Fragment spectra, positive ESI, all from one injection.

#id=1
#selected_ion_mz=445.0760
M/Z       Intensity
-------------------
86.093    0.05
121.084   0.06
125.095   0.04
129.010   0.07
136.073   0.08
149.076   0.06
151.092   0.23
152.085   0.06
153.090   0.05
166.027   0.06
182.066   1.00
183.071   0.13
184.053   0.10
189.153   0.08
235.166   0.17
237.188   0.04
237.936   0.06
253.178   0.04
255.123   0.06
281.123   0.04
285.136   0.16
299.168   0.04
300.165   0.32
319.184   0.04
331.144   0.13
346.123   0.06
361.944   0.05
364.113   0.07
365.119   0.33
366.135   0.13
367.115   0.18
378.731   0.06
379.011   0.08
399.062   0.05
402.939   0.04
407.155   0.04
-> Precursor loses SO3 to 365.119. By mass alone: 121.084 C5H13O3+. Retention 2.9 min.

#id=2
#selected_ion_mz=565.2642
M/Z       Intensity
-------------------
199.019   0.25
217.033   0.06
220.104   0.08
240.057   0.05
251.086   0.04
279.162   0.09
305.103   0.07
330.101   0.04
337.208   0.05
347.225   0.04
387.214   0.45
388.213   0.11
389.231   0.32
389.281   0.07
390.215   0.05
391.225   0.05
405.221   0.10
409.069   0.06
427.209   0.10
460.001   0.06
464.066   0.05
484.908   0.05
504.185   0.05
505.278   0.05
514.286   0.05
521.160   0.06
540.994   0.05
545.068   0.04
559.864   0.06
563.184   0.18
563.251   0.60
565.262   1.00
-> Ion formula probably C27H42NaO11+. This scan alone may not settle the call. Confidence 0.66. Retention 3.0 min.
Peak assignments: 305.103 C16H17O6+; 409.069 C16H18NaO11+ (C11H24 lost); 565.262 C27H42NaO11+ (precursor)

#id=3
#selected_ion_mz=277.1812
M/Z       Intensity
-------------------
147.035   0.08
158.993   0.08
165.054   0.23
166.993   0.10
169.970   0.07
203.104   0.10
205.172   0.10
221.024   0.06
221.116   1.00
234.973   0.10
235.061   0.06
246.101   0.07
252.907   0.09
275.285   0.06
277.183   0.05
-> Tentatively 3,5-Di-tert-butyl-4-hydroxycinnamic acid, (E)-, CC(C)(C)c1cc(C=CC(=O)O)cc(C(C)(C)C)c1O (C17H24O3, [M+H]+). Likely class: Cinnamic acids and derivatives. This scan alone may not settle the call. Confidence 0.61. Retention 4.3 min.
Candidates for C17H24O3 [M+H]+, with the chance of each: 3,5-Di-tert-butyl-4-hydroxycinnamic acid, (E)-, CC(C)(C)c1cc(C=CC(=O)O)cc(C(C)(C)C)c1O, p=61%; 6,8-ditert-butyl-2-hydroxy-2,3-dihydrochromen-4-one, CC(C)(C)c1cc2c(c(C(C)(C)C)c1)OC(O)CC2=O, p=3%; not listed, p=36%
Peak assignments: 165.054 C9H9O3+ (C8H16 lost); 203.104 C13H15O2+ (C4H10O lost); 221.116 C13H17O3+ (C4H8 lost)

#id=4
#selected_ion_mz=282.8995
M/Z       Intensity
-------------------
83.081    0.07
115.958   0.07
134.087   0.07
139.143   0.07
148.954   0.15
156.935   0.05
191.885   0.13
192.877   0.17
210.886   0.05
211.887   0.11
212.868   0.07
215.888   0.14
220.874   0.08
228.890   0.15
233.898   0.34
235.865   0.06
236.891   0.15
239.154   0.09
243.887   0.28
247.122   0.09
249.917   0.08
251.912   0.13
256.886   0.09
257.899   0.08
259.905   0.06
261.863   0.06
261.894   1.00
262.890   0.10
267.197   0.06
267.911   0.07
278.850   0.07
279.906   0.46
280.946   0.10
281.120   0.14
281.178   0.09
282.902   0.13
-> Precursor loses HF to 262.890, CH2O2 to 236.891. Retention 7.2 min.

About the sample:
Source: Homo sapiens
Acquired on: maXis
Material: urine
Clinical group: healthy
Title: DrugMetabolism
Repository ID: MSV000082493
